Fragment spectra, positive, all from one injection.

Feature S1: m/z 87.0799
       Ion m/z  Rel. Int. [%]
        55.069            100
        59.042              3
The ion is C5H11O+. A better scan would help confirm this. Much of the strong signal is not assigned to this ion. Retention time: 11.8 min.

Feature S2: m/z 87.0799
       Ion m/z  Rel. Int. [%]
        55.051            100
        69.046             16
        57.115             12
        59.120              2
The ion is C5H11O+. A better scan would help confirm this. Much of the strong signal is not assigned to this ion. Retention time: 12.0 min.

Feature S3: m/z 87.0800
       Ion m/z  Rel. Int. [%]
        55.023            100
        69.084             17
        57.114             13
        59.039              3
Tentative composition C5H11O+. A better scan would help confirm this. Much of the strong signal is not assigned to this ion. Retention time: 11.9 min.

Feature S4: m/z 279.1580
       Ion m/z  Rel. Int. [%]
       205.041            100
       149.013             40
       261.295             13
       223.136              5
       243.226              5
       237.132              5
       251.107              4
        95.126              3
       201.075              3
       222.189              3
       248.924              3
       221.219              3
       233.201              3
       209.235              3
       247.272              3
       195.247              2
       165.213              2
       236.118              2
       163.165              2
Tentative composition C16H23O4+. A better scan would help confirm this. Much of the strong signal is not assigned to this ion. Retention time: 12.0 min.

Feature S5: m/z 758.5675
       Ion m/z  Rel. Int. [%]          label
       496.342            100  C24H51NO7P+
       502.345             71  C23H53NO8P+
       478.357             42
       497.361             33   C25H54O7P+
       503.354             25
       575.509             23
       520.344             19  C26H51NO7P+
       504.340             15  C26H51NO6P+
       576.486             13
       479.330             13
       521.287             11
       519.181              5
       577.492              5
       522.290              5
       498.318              5  C23H49NO8P+
       505.245              4
       698.531              3
       699.510              3
       700.605              3
       480.377              3
       443.328              2
       523.336              2
Tentative composition C42H81NO8P+. A better scan would help confirm this. Estimated probability 0.63. Retention time: 11.8 min.

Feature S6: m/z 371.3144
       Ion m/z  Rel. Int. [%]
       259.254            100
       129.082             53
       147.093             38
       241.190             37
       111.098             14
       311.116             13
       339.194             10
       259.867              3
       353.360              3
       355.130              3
Tentative composition C22H43O4+. A better scan would help confirm this. Much of the strong signal is not assigned to this ion. Retention time: 11.7 min.

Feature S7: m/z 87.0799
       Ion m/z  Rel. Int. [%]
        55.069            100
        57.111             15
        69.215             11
The ion is C5H11O+. A better scan would help confirm this. Much of the strong signal is not assigned to this ion. Retention time: 12.0 min.

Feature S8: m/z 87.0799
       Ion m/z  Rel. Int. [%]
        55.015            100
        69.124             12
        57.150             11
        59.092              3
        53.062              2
Tentative composition C5H11O+. A better scan would help confirm this. Much of the strong signal is not assigned to this ion. Retention time: 12.1 min.

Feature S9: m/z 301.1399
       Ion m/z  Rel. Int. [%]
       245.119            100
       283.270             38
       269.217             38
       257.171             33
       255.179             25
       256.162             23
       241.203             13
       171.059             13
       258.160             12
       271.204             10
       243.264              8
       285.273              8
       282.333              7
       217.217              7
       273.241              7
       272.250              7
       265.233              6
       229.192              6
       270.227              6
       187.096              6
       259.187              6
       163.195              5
Tentative composition C16H22NaO4+. Another ion of the same compound would help confirm this. Much of the strong signal is not assigned to this ion. Retention time: 11.9 min.

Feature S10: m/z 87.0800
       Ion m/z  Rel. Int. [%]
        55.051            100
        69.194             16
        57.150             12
The ion is C5H11O+. A better scan would help confirm this. Much of the strong signal is not assigned to this ion. Retention time: 12.0 min.

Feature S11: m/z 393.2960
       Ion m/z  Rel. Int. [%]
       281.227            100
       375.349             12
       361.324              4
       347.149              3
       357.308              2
Tentative composition C22H42NaO4+. Another ion of the same compound would help confirm this. Retention time: 11.8 min.

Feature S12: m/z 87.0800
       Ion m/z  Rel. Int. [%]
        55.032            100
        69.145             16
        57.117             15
The ion is C5H11O+. A better scan would help confirm this. Much of the strong signal is not assigned to this ion. Retention time: 11.9 min.

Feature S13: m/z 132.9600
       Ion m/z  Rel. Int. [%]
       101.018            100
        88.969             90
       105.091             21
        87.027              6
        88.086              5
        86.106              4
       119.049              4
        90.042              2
Likely inorganic or metal-containing ion. A better scan would help confirm this. Estimated probability 0.78. Retention time: 11.7 min.

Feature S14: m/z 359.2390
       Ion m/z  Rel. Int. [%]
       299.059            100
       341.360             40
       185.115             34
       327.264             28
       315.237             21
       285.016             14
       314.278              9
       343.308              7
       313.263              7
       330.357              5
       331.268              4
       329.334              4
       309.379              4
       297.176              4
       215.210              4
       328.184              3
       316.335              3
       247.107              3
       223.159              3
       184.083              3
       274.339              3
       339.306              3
Likely siloxane background ion. A better scan would help confirm this. Estimated probability 0.93. Retention time: 11.8 min.

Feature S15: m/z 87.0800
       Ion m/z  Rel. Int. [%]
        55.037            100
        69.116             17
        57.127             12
Tentative composition C5H11O+. A better scan would help confirm this. Much of the strong signal is not assigned to this ion. Retention time: 12.0 min.

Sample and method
Sample origin: Homo sapiens
Instrument: LTQ Orbitrap Velos (Thermo Scientific)
Material: maternal plasma
Dataset: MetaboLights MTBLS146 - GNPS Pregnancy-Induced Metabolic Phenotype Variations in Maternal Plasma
